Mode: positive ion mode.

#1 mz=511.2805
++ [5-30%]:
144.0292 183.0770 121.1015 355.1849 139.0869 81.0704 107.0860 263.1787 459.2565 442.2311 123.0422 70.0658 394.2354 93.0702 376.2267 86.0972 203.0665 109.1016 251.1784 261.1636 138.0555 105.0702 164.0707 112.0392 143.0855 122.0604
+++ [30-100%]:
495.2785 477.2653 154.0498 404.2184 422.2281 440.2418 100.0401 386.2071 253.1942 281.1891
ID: Composition C29H39N2O6+; not identified further. A better scan would help confirm this. RT = 11.8 min

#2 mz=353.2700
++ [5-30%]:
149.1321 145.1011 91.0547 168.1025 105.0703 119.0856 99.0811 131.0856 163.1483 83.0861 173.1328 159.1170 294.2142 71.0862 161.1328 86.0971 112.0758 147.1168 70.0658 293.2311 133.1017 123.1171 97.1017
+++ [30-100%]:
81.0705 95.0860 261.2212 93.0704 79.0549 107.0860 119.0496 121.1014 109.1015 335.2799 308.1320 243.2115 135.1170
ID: By mass alone: 163.1483 C12H19+, 161.1328 C12H17+, 147.1168 C11H15+, 145.1011 C11H13+, 135.1170 C10H15+, 133.1017 C10H13+, 131.0856 C10H11+, 123.1171 C9H15+, 121.1014 C9H13+, 119.0856 C9H11+, 112.0758 C6H10NO+, 109.1015 C8H13+, 107.0860 C8H11+, 105.0703 C8H9+, 99.0811 C6H11O+, 97.1017 C7H13+, 95.0860 C7H11+, 93.0704 C7H9+, 91.0547 C7H7+, 86.0971 C5H12N+, 83.0861 C6H11+, 81.0705 C6H9+, 79.0549 C6H7+, 71.0862 C5H11+, 70.0658 C4H8N+. Ranked ion formulas (unconfirmed): C22H33N4+ (73% of fragment height). RT = 11.8 min

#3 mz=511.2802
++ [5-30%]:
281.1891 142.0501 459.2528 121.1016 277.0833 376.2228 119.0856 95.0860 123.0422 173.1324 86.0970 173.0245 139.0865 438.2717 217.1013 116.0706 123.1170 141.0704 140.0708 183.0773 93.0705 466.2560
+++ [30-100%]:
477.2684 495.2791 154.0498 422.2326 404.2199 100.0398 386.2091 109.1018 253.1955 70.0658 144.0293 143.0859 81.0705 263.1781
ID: Likely formula C29H38N2O6 ([M+H]+, ion C29H39N2O6+). RT = 11.8 min.
Fragment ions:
m/z 70.0658 C4H8N+
m/z 81.0705 C6H9+
m/z 86.0970 C5H12N+
m/z 93.0705 C7H9+
m/z 95.0860 C7H11+
m/z 100.0398 C4H6NO2+
m/z 109.1018 C8H13+
m/z 116.0706 C5H10NO2+
m/z 119.0856 C9H11+
m/z 121.1016 C9H13+
m/z 123.1170 C9H15+
m/z 139.0865 C7H11N2O+
m/z 140.0708 C7H10NO2+
m/z 141.0704 C11H9+
m/z 142.0501 C6H8NO3+
m/z 143.0859 C11H11+
m/z 144.0293 C5H6NO4+
m/z 154.0498 C7H8NO3+
m/z 173.1324 C13H17+
m/z 183.0773 C8H11N2O3+
m/z 217.1013 C17H13+
m/z 253.1955 C19H25+
m/z 277.0833 C13H13N2O5+
m/z 386.2091 C23H30O5+•
m/z 404.2199 C23H32O6+•
m/z 422.2326 C26H32NO4+ (C3H7NO2 lost)

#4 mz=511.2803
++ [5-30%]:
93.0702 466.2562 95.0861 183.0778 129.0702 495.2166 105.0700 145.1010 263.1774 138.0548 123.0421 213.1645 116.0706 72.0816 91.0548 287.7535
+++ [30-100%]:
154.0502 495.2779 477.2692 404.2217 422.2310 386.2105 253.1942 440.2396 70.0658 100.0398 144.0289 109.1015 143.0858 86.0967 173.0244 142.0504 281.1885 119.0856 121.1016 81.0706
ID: Likely formula C29H38N2O6 ([M+H]+, ion C29H39N2O6+). RT = 11.8 min.
Fragment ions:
m/z 70.0658 C4H8N+
m/z 72.0816 C4H10N+
m/z 81.0706 C6H9+
m/z 86.0967 C5H12N+
m/z 91.0548 C7H7+
m/z 93.0702 C7H9+
m/z 95.0861 C7H11+
m/z 100.0398 C4H6NO2+
m/z 105.0700 C8H9+
m/z 109.1015 C8H13+
m/z 116.0706 C5H10NO2+
m/z 119.0856 C9H11+
m/z 121.1016 C9H13+
m/z 129.0702 C10H9+
m/z 138.0548 C7H8NO2+
m/z 142.0504 C6H8NO3+
m/z 143.0858 C11H11+
m/z 144.0289 C5H6NO4+
m/z 145.1010 C11H13+
m/z 154.0502 C7H8NO3+
m/z 213.1645 C16H21+
m/z 386.2105 C23H30O5+•
m/z 404.2217 C26H30NO3+

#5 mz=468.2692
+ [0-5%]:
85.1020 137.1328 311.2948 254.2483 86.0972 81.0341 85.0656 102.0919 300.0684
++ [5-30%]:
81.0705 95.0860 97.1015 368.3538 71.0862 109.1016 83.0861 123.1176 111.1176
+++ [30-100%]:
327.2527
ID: By mass alone: 123.1176 C9H15+, 109.1016 C8H13+, 97.1015 C7H13+, 95.0860 C7H11+, 83.0861 C6H11+, 81.0705 C6H9+, 71.0862 C5H11+. RT = 11.9 min

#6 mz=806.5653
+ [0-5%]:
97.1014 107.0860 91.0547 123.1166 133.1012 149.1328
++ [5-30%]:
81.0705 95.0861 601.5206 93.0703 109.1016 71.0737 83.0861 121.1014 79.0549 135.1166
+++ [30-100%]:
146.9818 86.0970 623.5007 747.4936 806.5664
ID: Likely formula C44H82NO8P ([M+Na]+, ion C44H82NNaO8P+). Likely class: Glycerophospholipids. RT = 11.9 min.
Fragment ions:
m/z 79.0549 C6H7+
m/z 81.0705 C6H9+
m/z 83.0861 C6H11+
m/z 86.0970 C5H12N+
m/z 93.0703 C7H9+
m/z 95.0861 C7H11+
m/z 97.1014 C7H13+
m/z 107.0860 C8H11+
m/z 109.1016 C8H13+
m/z 121.1014 C9H13+
m/z 135.1166 C10H15+
m/z 146.9818 C2H5NaO4P+
m/z 601.5206 C39H69O4+
m/z 747.4936 C41H73NaO8P+ (C3H9N lost)
m/z 806.5664 C44H82NNaO8P+ precursor

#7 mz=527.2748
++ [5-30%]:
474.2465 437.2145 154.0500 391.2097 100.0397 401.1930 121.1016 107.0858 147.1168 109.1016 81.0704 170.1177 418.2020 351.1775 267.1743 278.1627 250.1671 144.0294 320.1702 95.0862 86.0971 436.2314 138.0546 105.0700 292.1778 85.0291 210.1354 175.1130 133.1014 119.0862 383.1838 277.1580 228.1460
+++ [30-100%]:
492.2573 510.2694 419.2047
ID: Ion formula probably C29H39N2O7+. RT = 12.1 min

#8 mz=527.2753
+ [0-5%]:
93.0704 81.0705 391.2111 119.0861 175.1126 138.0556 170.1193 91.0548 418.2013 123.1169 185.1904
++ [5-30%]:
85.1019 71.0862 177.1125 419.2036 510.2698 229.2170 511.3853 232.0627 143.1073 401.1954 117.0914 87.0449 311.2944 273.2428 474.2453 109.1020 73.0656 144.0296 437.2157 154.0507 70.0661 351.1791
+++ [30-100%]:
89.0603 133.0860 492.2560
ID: Ion formula probably C29H39N2O7+. A better scan would help confirm this. RT = 12.2 min.
Fragment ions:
m/z 70.0661 C4H8N+
m/z 71.0862 C5H11+
m/z 73.0656 C4H9O+
m/z 81.0705 C6H9+
m/z 85.1019 C6H13+
m/z 87.0449 C4H7O2+
m/z 93.0704 C7H9+
m/z 109.1020 C8H13+
m/z 117.0914 C6H13O2+
m/z 119.0861 C9H11+
m/z 143.1073 C8H15O2+
m/z 144.0296 C5H6NO4+
m/z 154.0507 C7H8NO3+
m/z 175.1126 C12H15O+
m/z 229.2170 C14H29O2+
m/z 232.0627 C15H8N2O+•
m/z 391.2111 C22H31O6+
m/z 401.1954 C23H29O6+

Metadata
Organism or sample type: Streptomyces clavuligerus
Strain: ATCC 27064
Data set: Streptomyces clavuligerus Lab
Tags: Specialized metabolites
MassIVE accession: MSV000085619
